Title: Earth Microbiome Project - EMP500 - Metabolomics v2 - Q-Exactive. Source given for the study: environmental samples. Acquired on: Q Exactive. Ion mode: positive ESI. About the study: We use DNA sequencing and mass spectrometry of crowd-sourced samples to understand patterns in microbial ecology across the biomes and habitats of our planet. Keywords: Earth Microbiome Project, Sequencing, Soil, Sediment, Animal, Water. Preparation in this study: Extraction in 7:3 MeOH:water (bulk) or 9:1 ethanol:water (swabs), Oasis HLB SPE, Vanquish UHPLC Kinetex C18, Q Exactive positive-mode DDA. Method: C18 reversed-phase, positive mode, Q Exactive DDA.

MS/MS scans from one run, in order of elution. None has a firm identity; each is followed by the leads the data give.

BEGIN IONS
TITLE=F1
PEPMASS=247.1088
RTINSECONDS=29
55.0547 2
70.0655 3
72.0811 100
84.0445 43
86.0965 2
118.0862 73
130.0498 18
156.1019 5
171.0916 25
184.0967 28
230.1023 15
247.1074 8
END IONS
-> Small ions: 171.0916 C11H11N2+, 84.0445 C4H6NO+, 72.0811 C4H10N+. No confident formula. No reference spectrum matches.

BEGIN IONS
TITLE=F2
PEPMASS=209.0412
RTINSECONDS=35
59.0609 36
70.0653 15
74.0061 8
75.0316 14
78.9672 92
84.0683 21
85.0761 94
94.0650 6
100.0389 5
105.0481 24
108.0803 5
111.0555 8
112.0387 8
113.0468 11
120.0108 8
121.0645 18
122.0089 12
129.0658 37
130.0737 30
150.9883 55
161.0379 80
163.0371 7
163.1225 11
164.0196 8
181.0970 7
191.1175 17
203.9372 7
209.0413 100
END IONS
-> Mass differences fit CH4S to 161.0379. Formula candidates: C6H13N2O2S2+ (83% of fragment height). The first would be C6H12N2O2S2 as [M+H]+. If C6H13N2O2S2+: assigned ions: 164.0196 C5H10NOS2+, 161.0379 C5H9N2O2S+, 150.9883 C4H7O2S2+, 129.0658 C5H9N2O2+, 122.0089 C3H8NS2+, 120.0108 C3H6NO2S+, 112.0387 C5H6NO2+, 111.0555 C5H7N2O+, 105.0481 C3H9N2S+, 100.0389 C4H6NO2+, 94.0650 C6H8N+, 85.0761 C4H9N2+, 78.9672 CH3S2+, 74.0061 C2H4NS+, 70.0653 C4H8N+, 59.0609 C2H7N2+. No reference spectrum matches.

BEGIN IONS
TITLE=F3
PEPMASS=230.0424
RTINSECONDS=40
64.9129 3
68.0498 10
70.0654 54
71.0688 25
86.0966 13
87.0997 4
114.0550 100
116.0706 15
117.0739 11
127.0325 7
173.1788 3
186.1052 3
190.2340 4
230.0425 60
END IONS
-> Formula candidates: C5H13NO7P+ (58% of fragment height); C7H13KNO5+ (58% of fragment height). If C5H13NO7P+: assigned ions: 116.0706 C5H10NO2+, 114.0550 C5H8NO2+, 70.0654 C4H8N+, 68.0498 C4H6N+. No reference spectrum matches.

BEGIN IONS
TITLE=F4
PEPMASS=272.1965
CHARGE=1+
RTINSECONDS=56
60.0806 4
72.0811 6 C4H10N+
99.0918 8 C5H11N2+ (C8H15NO3 lost)
100.0756 100 C5H10NO+ (C8H16N2O2 lost)
114.0911 17 C6H12NO+ (C7H14N2O2 lost)
142.1223 9 C8H16NO+ (C5H10N2O2 lost)
171.1489 26 C9H19N2O+ (C4H7NO2 lost)
175.0530 5
208.0945 7
212.1757 58 C11H22N3O+ (C2H4O2 lost)
213.1599 22 C11H21N2O2+ (C2H5NO lost)
230.1862 20 C11H24N3O2+ (C2H2O lost)
272.1970 20 C13H26N3O3+ (precursor)
END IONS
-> [M+H]+ of C13H25N3O3; best candidate, uncertain: N-[4-[3-acetamidopropyl(acetyl)amino]butyl]acetamide, CC(=O)NCCCCN(CCCNC(C)=O)C(C)=O. (p = 0.55).
Ranked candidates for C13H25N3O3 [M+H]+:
  N-[4-[3-acetamidopropyl(acetyl)amino]butyl]acetamide, CC(=O)NCCCCN(CCCNC(C)=O)C(C)=O (55%)
  other (45%)

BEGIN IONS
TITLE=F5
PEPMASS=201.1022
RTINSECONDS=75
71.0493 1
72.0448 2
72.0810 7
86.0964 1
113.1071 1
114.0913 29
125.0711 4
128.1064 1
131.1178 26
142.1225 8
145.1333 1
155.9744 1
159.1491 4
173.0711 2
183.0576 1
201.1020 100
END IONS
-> Tentative composition C12H13N2O+.

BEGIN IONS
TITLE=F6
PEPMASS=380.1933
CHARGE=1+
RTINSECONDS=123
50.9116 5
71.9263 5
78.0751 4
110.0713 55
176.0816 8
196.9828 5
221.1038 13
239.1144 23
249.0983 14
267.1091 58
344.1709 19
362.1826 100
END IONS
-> Mass differences fit H2O to 362.1826. Formula candidates: C17H26N5O5+ (84% of fragment height). The first would be C17H25N5O5 as [M+H]+. If C17H26N5O5+: peaks explained: 362.1826 C17H24N5O4+, 344.1709 C17H22N5O3+, 267.1091 C11H15N4O4+, 249.0983 C11H13N4O3+, 239.1144 C10H15N4O3+, 221.1038 C10H13N4O2+, 176.0816 C9H10N3O+, 110.0713 C5H8N3+. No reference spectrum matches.

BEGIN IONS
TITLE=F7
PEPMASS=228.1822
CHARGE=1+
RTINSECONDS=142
64.9632 3
70.0655 31 C4H8N+ (C6H14N4O lost)
72.0811 8 C4H10N+ (C6H12N4O lost)
82.0653 8 C5H8N+ (C5H14N4O lost)
86.0966 5 C5H12N+ (C5H10N4O lost)
98.0600 12 C5H8NO+ (C5H14N4 lost)
110.0601 3 C6H8NO+ (C4H14N4 lost)
111.0553 7 C5H7N2O+ (C5H15N3 lost)
112.0868 15 C5H10N3+ (C5H12N2O lost)
113.0710 12 C5H9N2O+ (C5H13N3 lost)
115.0865 5 C5H11N2O+ (C5H11N3 lost)
123.1166 4
124.1120 28 C8H14N+ (C2H8N4O lost)
128.0702 18
129.9949 4
140.0818 12 C6H10N3O+ (C4H12N2 lost)
152.1069 7
157.1083 13 C6H13N4O+ (C4H9N lost)
169.1336 61 C9H17N2O+ (CH5N3 lost)
182.0938 6
182.1541 23
184.1331 9
192.0331 4
210.1489 39
211.1559 41 C10H19N4O+ (NH3 lost)
228.1821 100 C10H22N5O+ (precursor)
END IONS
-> Tentative composition C10H22N5O+. This spectrum alone may not be enough to confirm it. (p = 0.53)

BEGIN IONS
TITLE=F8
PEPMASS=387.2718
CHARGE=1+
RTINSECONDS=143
60.0560 11
70.0654 32 C4H8N+
70.9676 3
71.0495 4 C4H7O+
72.0810 10 C4H10N+
86.0967 8 C5H12N+
88.0754 6 C4H10NO+
93.9815 4
112.0868 14 C5H10N3+
118.0685 4
157.1082 10 C6H13N4O+
169.1337 13 C9H17N2O+
175.1191 8 C6H15N4O2+
211.1550 22 C10H19N4O+ (C7H16N2O3 lost)
228.1823 8 C10H22N5O+ (C7H13NO3 lost)
256.1759 5 C11H22N5O2+ (C6H13NO2 lost)
257.1596 11
274.1883 20 C11H24N5O3+ (C6H11NO lost)
286.8697 5
370.2464 10
387.2711 100 C17H35N6O4+ (precursor)
END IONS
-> Likely formula C17H34N6O4 ([M+H]+, ion C17H35N6O4+). (p = 0.95).
Ranked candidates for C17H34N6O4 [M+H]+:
  Arg-Val-Ile, CCC(C)C(NC(=O)C(NC(=O)C(N)CCCN=C(N)N)C(C)C)C(=O)O (17%)
  Arg-Val-Leu, CC(C)CC(NC(=O)C(NC(=O)C(N)CCCN=C(N)N)C(C)C)C(=O)O (9%)
  other (74%)

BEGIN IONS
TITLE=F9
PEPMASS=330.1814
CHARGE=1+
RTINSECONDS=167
70.0654 11 C4H8N+
71.0495 3 C4H7O+
72.0810 4 C4H10N+
77.9732 1
78.0829 1
86.0967 2 C5H12N+
88.0752 1 C4H10NO+
100.0753 2 C5H10NO+
116.0707 7 C5H10NO2+
118.0649 3 C8H8N+
122.9462 2
129.1023 3 C6H13N2O+
130.0655 3 C9H8N+
140.1069 2 C8H14NO+ (C10H10N2O2 lost)
142.1229 4 C8H16NO+ (C10H8N2O2 lost)
145.0759 31 C9H9N2+ (C9H15NO3 lost)
146.0601 2 C9H8NO+ (C9H16N2O2 lost)
168.8084 1
186.1127 7 C9H16NO3+ (C9H8N2 lost)
189.1325 1
197.1068 2 C13H13N2+ (C5H11NO3 lost)
199.1228 16 C13H15N2+ (C5H9NO3 lost)
214.1333 5 C13H16N3+ (C5H8O3 lost)
215.1178 5 C13H15N2O+ (C5H9NO2 lost)
243.1118 2 C14H15N2O2+ (C4H9NO lost)
260.1394 22 C14H18N3O2+ (C4H6O lost)
286.1908 2 C17H24N3O+ (CO2 lost)
330.1810 100 C18H24N3O3+ (precursor)
END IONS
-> Likely formula C18H23N3O3 ([M+H]+, ion C18H24N3O3+). (p = 0.77)

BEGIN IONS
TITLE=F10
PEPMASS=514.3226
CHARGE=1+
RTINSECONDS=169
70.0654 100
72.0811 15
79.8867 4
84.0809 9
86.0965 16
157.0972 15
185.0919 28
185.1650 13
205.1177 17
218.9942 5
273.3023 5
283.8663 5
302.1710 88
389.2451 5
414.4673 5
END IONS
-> Small ions: 157.0972 C7H13N2O2+, 86.0965 C5H12N+, 84.0809 C5H10N+, 72.0811 C4H10N+, 70.0654 C4H8N+. No confident formula. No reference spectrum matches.

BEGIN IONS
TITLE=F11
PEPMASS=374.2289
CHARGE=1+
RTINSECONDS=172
84.0447 3
86.0965 100 C5H12N+
102.0551 3
132.1019 4
197.1281 3
215.1390 11 C10H19N2O3+ (C7H13NO3 lost)
243.1340 18 C11H19N2O4+ (C6H13NO2 lost)
245.1861 9 C12H25N2O3+ (C5H7NO3 lost)
END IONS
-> Tentatively CC(C)CC(NC(=O)C(CC(C)C)NC(=O)CCC(N)C(=O)O)C(=O)O or a related isomer (C17H31N3O6, [M+H]+). (p = 0.51).
Ranked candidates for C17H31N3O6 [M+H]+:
  CC(C)CC(NC(=O)C(CC(C)C)NC(=O)CCC(N)C(=O)O)C(=O)O (41%)
  CCCCC(NC(=O)C(CC(C)C)NC(=O)CCC(N)C(=O)O)C(=O)O (4%)
  other (55%)

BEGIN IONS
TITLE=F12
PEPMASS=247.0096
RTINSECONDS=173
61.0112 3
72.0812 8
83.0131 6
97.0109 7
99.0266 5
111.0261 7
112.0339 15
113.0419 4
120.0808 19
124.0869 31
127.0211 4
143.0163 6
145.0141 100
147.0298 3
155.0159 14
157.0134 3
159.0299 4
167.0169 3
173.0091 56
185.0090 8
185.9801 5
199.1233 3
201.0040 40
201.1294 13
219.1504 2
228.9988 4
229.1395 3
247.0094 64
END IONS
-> Mass differences fit CH2O2 to 201.0040, C2H2O3 to 173.0091. Formula candidates: C9H11O4S2+ (78% of fragment height). The first would be C9H10O4S2 as [M+H]+. If C9H11O4S2+: main product ions: 228.9988 C9H9O3S2+, 201.0040 C8H9O2S2+, 185.0090 C8H9OS2+, 173.0091 C7H9OS2+, 155.0159 C7H7O2S+, 145.0141 C6H9S2+, 143.0163 C6H7O2S+, 113.0419 C6H9S+, 111.0261 C6H7S+, 99.0266 C5H7S+, 97.0109 C5H5S+, 83.0131 C4H3O2+. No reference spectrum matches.

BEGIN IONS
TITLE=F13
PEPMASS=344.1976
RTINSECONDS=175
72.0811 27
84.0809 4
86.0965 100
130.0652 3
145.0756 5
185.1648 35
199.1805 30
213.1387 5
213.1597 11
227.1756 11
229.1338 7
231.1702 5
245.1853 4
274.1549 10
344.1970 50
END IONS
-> Small ions: 86.0965 C5H12N+, 72.0811 C4H10N+. Formula candidates: C19H26N3O3+ (95% of fragment height). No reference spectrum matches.

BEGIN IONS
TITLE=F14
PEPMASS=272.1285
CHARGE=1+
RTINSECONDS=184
93.0703 2
95.0856 2
107.0493 16 C7H7O+ (C9H11NO2 lost)
121.0648 100 C8H9O+ (C8H9NO2 lost)
138.0916 23 C8H12NO+ (C8H6O2 lost)
201.0950 2
272.1253 8 C16H18NO3+ (precursor)
END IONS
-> Tentative composition C16H18NO3+. (p = 0.81).
Ranked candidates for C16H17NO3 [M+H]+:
  2-(4-hydroxyphenyl)-N-[2-(4-hydroxyphenyl)ethyl]acetamide, O=C(Cc1ccc(O)cc1)NCCc1ccc(O)cc1 (in silico) (6%)
  N-[2-(4-hydroxyphenyl)ethyl]-2-phenoxyacetamide, O=C(COc1ccccc1)NCCc1ccc(O)cc1 (4%)
  other (90%)

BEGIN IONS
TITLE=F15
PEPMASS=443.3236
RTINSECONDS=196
70.0623 3
70.0654 23 C4H8N+
72.0811 69 C4H10N+
86.0965 100 C5H12N+
112.0872 15 C5H10N3+
115.0866 10 C5H11N2O+
116.0709 5 C5H10NO2+
128.1070 54 C7H14NO+
156.1020 17 C8H14NO2+
158.0925 13 C6H12N3O2+
175.1186 30 C6H15N4O2+
185.1648 32 C10H21N2O+
199.1807 26 C11H23N2O+
201.0595 4
213.1596 22 C11H21N2O2+
217.1551 17 C10H21N2O3+
227.1761 19 C12H23N2O2+
231.1708 22 C11H23N2O3+
271.1764 28 C12H23N4O3+ (C10H20O2 lost)
312.2024 6
326.2450 5
330.2132 61
END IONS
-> Likely formula C22H42N4O5 ([M+H]+, ion C22H43N4O5+). This scan alone may not settle the call. (p = 0.75)

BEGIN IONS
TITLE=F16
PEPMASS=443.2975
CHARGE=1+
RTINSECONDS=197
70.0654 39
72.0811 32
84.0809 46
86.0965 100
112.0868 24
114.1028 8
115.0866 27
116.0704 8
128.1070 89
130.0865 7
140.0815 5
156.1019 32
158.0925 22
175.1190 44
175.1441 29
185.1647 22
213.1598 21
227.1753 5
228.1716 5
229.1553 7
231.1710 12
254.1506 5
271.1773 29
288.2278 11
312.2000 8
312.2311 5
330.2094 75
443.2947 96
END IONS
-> Small ions: 158.0925 C6H12N3O2+, 156.1019 C8H14NO2+, 140.0815 C6H10N3O+, 130.0865 C6H12NO2+, 128.1070 C7H14NO+, 116.0704 C5H10NO2+, 115.0866 C5H11N2O+, 114.1028 C5H12N3+, 112.0868 C5H10N3+, 86.0965 C5H12N+, 84.0809 C5H10N+, 72.0811 C4H10N+, 70.0654 C4H8N+. No confident formula. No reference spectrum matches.

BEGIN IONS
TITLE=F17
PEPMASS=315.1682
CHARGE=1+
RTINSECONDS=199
72.0811 8 C4H10N+
86.0966 2
110.0709 2
147.0803 4 C10H11O+ (C6H13N2NaO2 lost)
149.0596 2
187.1118 59 C13H15O+ (C3H9N2NaO2 lost)
199.1107 4
213.1273 3 C15H17O+ (CH7N2NaO2 lost)
227.1432 5 C16H19O+ (H5N2NaO2 lost)
269.1909 6
315.1674 100 C16H24N2NaO3+ (precursor)
END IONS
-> Likely formula C16H24N2O3 ([M+Na]+, ion C16H24N2NaO3+). Another ion of the same compound would help confirm this. (p = 0.90)

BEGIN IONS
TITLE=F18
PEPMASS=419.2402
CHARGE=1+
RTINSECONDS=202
70.0653 7 C4H8N+
112.0866 3
115.0867 4
136.0757 9 C8H10NO+
138.0663 12 C6H8N3O+
185.1035 5 C7H13N4O2+
233.1290 5 C13H17N2O2+ (C7H14N4O2 lost)
244.0968 2
261.1237 16 C14H17N2O3+ (C6H14N4O lost)
278.1496 2
286.1176 4
303.1452 100 C15H19N4O3+ (C5H12N2O lost)
320.1718 75 C15H22N5O3+ (C5H9NO lost)
391.2458 20 C19H31N6O3+ (CO lost)
419.2435 12 C20H31N6O4+ (precursor)
END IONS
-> Likely formula C20H30N6O4 ([M+H]+, ion C20H31N6O4+). (p = 0.84)

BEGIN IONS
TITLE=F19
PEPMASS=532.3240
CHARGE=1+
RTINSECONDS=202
70.0655 11 C4H8N+
72.0812 6 C4H10N+
86.0967 6 C5H12N+
112.0870 7 C5H10N3+
113.0710 9 C5H9N2O+
115.0866 7 C5H11N2O+
136.0757 36 C8H10NO+
138.0663 6 C6H8N3O+
139.0988 2
181.0984 4
185.1030 5 C7H13N4O2+
196.1441 4
211.1556 3
238.1674 3
242.1274 2
260.1387 3
261.1234 13 C14H17N2O3+
286.1201 4
302.1636 2
303.1451 100 C15H19N4O3+
320.1716 67 C15H22N5O3+
391.2454 14 C19H31N6O3+ (C7H11NO2 lost)
397.2565 6 C18H33N6O4+ (C8H9NO lost)
402.2136 4 C20H28N5O4+ (C6H14N2O lost)
418.2556 26 C20H32N7O3+ (C6H10O2 lost)
419.2401 23 C20H31N6O4+ (C6H11NO lost)
504.3292 40 C25H42N7O4+ (CO lost)
532.3249 40 C26H42N7O5+ (precursor)
END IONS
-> Likely formula C26H41N7O5 ([M+H]+, ion C26H42N7O5+). (p = 0.78)
